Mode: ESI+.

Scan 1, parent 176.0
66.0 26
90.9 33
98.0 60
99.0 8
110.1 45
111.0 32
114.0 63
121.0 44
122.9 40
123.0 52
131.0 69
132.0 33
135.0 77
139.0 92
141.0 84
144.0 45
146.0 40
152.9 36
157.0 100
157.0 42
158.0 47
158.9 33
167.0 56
Reads as inorganic or metal-containing ion. Retention time: 820 s.

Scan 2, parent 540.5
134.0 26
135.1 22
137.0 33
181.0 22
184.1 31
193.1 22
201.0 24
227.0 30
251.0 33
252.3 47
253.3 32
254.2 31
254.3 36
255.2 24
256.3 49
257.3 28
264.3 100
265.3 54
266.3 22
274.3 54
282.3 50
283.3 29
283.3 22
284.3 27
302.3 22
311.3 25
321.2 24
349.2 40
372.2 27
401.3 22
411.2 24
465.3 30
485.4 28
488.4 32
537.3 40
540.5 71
Best ion formula, uncertain: C34H70NO3+. A better scan would help confirm this. Retention time: 653 s.

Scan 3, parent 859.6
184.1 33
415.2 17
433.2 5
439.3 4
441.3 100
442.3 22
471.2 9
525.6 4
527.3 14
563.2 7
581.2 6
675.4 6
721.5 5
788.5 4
A weak lead: PC 38:4;O2, C46H84NO10P, [M+NH4]+. Retention time: 567 s.

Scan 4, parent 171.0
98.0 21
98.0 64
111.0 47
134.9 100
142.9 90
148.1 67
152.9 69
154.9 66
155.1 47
Reads as inorganic or metal-containing ion. Retention time: 830 s.

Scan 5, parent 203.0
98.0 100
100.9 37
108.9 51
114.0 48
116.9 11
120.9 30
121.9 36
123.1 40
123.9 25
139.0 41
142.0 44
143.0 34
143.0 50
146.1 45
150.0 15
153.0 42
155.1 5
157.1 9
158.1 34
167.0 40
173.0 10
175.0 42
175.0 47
Reads as inorganic or metal-containing ion. Retention time: 835 s.

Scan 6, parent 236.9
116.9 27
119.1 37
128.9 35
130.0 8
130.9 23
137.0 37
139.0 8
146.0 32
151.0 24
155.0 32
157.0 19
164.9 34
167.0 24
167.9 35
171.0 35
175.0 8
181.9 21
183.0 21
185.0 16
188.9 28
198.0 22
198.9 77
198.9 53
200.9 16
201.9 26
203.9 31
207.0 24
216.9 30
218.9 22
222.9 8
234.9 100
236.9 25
Reads as inorganic or metal-containing ion. Retention time: 825 s.

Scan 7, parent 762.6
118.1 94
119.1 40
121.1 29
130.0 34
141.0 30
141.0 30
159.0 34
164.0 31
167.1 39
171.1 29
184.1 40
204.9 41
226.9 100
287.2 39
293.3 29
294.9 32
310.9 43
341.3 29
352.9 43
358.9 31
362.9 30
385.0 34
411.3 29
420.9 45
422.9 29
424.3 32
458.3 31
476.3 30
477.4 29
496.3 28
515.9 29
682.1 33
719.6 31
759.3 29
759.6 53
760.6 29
Best ion formula, uncertain: C42H85NO8P+. Retention time: 731 s.

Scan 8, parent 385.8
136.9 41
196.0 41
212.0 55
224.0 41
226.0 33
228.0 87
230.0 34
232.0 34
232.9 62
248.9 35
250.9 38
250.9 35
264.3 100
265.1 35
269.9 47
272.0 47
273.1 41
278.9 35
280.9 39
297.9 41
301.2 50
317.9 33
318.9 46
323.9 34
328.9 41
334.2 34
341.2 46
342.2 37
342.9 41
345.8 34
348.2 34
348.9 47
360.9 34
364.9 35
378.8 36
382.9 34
Reads as inorganic or metal-containing ion. Retention time: 804 s.

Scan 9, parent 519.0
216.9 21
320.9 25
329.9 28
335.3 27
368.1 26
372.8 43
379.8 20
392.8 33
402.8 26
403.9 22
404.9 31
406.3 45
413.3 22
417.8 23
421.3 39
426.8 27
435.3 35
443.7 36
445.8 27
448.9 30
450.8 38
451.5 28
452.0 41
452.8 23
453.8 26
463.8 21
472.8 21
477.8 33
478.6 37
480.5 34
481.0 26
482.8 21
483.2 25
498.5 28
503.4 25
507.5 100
Reads as inorganic or metal-containing ion. Retention time: 817 s.

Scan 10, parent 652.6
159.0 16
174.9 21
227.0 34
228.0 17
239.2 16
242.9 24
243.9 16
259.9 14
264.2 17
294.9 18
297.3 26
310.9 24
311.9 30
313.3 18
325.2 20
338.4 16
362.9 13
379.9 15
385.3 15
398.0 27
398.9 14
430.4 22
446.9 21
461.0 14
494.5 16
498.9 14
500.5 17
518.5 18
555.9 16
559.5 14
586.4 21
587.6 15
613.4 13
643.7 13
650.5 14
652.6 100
Reads as inorganic or metal-containing ion. Retention time: 762 s.

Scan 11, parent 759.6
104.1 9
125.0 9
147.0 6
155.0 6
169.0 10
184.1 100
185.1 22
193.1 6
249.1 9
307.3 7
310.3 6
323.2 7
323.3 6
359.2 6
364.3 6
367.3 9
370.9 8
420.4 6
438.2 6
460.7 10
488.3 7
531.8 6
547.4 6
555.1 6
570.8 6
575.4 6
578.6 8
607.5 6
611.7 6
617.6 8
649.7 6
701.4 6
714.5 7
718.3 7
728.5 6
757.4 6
Probably SM 38:1;O2, C43H87N2O6P, as [M+H]+. Retention time: 418 s.

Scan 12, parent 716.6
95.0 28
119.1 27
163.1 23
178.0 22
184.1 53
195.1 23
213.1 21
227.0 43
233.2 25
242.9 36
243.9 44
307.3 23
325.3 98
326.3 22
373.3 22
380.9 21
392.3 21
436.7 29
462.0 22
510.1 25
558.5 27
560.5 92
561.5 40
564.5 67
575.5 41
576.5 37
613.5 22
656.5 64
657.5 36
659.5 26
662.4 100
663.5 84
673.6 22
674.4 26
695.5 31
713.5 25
Best ion formula, uncertain: C40H79NO7P+. Retention time: 599 s.

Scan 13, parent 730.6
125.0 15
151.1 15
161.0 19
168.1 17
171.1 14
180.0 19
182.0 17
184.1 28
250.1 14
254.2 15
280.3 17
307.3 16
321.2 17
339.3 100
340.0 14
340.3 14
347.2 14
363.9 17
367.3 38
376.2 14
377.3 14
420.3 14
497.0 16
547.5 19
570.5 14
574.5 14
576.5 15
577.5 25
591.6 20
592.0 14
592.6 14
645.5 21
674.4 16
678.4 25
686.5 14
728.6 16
Best ion formula, uncertain: C41H81NO7P+. Retention time: 554 s.

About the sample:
Source given for the study: Bryozoan and Tunicates
Mass spectrometer: maXis
Preparation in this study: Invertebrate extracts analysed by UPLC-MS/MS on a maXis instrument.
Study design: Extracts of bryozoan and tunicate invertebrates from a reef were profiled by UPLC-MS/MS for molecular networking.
Method: UPLC-MS/MS, maXis
Material: invertebrate extract (bryozoan or tunicate)
Dataset: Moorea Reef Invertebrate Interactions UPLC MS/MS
